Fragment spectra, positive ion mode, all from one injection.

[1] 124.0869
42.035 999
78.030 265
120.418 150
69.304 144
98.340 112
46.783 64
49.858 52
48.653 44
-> Ion formula C6H10N3+; adduct and structure open. A better scan would help confirm this. Eluted at 3 s.

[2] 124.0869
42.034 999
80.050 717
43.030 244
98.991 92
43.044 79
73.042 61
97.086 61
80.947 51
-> Ion C6H10N3+, likely [M+H]+ of C6H9N3; structure open. Eluted at 14 s.
Assigned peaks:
- 80.050 C5H6N+ (CH4N2 lost)
- 42.034 C2H4N+ (C4H6N2 lost)

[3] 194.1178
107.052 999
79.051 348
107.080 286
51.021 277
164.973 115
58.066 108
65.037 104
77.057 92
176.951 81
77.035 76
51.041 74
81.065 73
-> Ion C11H16NO2+, likely [M+H]+ of C11H15NO2; structure open. Much of the strong signal is not assigned to this ion. Eluted at 25 s.

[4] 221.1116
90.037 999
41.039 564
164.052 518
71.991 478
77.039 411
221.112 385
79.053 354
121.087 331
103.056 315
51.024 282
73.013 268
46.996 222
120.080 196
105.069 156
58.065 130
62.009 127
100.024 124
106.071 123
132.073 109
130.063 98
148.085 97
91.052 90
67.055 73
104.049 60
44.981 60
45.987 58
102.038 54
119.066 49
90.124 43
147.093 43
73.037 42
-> [M+H]+ of C12H16N2S; a weak lead is Xylazine, Cc1cccc(C)c1NC1=NCCCS1 or something close to it. Class: Benzene and substituted derivatives. Eluted at 28 s.
Assigned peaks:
- 221.112 precursor
- 164.052 C9H10NS+ (C3H7N lost)
- 121.087 C8H11N+•
- 120.080 C8H10N+
- 105.069 C8H9+
- 104.049 C7H6N+
- 102.038 C4H8NS+
- 90.037 C3H8NS+
- 77.039 C6H5+
- 67.055 C5H7+
- 58.065 C3H8N+
- 46.996 CH3S+
- 41.039 C3H5+

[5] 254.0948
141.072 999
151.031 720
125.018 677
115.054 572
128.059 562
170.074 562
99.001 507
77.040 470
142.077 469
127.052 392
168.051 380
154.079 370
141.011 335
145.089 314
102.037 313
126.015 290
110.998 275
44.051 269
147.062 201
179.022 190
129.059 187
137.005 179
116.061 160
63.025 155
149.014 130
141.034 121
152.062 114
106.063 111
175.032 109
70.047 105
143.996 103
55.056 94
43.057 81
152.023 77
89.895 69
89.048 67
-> Ion formula probably C13H17ClNO2+. This spectrum alone may not be enough to confirm it. Much of the strong signal is not assigned to this ion. Eluted at 28 s.

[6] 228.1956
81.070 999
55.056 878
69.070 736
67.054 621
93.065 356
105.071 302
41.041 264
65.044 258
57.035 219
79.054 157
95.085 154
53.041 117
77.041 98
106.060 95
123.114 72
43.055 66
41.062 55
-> Ion formula probably C13H26NO2+. This spectrum alone may not be enough to confirm it. Eluted at 34 s.
Assigned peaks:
- 95.085 C7H11+
- 81.070 C6H9+
- 79.054 C6H7+
- 69.070 C5H9+
- 67.054 C5H7+
- 43.055 C3H7+

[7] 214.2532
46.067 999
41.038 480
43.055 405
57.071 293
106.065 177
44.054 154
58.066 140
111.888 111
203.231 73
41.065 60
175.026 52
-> Ion formula probably C14H32N+. This spectrum alone may not be enough to confirm it. Eluted at 45 s.

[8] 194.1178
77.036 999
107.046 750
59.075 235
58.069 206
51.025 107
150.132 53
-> Ion formula C11H16NO2+; adduct and structure open. Much of the strong signal is not assigned to this ion. Eluted at 55 s.

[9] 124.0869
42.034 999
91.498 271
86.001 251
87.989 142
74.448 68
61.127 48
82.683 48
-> Ion C6H10N3+, likely [M+H]+ of C6H9N3; structure open. Eluted at 57 s.
Assigned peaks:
- 42.034 C2H4N+ (C4H6N2 lost)
Chance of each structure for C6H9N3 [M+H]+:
- Ampyzine, CN(C)c1cnccn1 34%
- something else 66%

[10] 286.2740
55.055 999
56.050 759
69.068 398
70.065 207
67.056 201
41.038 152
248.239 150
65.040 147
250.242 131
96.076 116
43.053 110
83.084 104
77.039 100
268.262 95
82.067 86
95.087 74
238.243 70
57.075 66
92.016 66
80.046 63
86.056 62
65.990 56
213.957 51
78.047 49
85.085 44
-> Ion C17H36NO2+, likely [M+H]+ of C17H35NO2; structure open. Eluted at 58 s.

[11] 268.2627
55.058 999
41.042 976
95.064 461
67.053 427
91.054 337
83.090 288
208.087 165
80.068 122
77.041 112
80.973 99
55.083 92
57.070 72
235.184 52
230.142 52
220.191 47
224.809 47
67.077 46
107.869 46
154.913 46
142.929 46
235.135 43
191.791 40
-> Ion formula probably C17H34NO+. This ion alone may not settle the call. Much of the strong signal is not assigned to this ion. Eluted at 58 s.

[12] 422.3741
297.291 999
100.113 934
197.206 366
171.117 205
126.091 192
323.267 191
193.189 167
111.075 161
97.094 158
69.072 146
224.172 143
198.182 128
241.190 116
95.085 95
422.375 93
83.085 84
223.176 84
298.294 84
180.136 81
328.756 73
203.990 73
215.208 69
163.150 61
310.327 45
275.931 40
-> Fragments with one fitting formula: 171.117 C13H15+, 95.085 C7H11+, 83.085 C6H11+. No confident formula. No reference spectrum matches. Eluted at 63 s.

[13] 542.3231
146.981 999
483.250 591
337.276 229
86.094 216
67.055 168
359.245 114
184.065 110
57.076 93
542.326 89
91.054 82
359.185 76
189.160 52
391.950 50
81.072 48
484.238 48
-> Ion formula probably C28H49NO7P+. A better scan would help confirm this. Eluted at 66 s.

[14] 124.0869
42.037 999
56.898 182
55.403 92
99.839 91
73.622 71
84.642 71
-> Ion formula C6H10N3+; adduct and structure open. A better scan would help confirm this. Much of the strong signal is not assigned to this ion. Eluted at 67 s.

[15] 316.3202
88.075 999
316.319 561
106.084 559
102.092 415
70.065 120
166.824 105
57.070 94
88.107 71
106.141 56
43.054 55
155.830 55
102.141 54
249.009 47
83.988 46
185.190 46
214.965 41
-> Ion C19H42NO2+, likely [M+H]+ of C19H41NO2; structure open. Eluted at 69 s.
Assigned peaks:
- 316.319 precursor
- 185.190 C12H25O+
- 102.092 C5H12NO+
- 88.075 C4H10NO+
- 70.065 C4H8N+
- 57.070 C4H9+
- 43.054 C3H7+
Chance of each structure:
- 2-[2-hydroxyethyl(pentadecyl)amino]ethanol, CCCCCCCCCCCCCCCN(CCO)CCO as [M+H]+ 44%
- FA 19:0, CCCCCCCCCCCCCCCCCCC(=O)O as [M+NH4]+ 14%
- Methyl stearate, CCCCCCCCCCCCCCCCCC(=O)OC as [M+NH4]+ 5%
- something else 37%

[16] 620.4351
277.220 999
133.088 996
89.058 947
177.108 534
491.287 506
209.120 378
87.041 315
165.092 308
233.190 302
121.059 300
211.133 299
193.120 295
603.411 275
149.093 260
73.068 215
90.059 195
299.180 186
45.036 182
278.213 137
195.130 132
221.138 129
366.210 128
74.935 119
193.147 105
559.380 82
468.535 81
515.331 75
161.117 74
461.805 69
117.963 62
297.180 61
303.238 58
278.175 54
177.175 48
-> Ion formula C32H62NO10+; adduct and structure open. Much of the strong signal is not assigned to this ion. Eluted at 74 s.

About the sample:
Species: Mus musculus
Preparation in this study: Plasma lipidomics by CSH column LC-QTOF (Agilent 6530B), positive mode, MS/MS of pooled samples.
Material: plasma
Health: non-diabetic
Method: CSH lipidomics, positive mode, MS/MS, Agilent 6530B QTOF
Strain: NOD
Study: Metabolomics Workbench ST000075 - GNPS - Combined Metabolomics and Lipidomics of Type 1 Diabetes (QTOF)
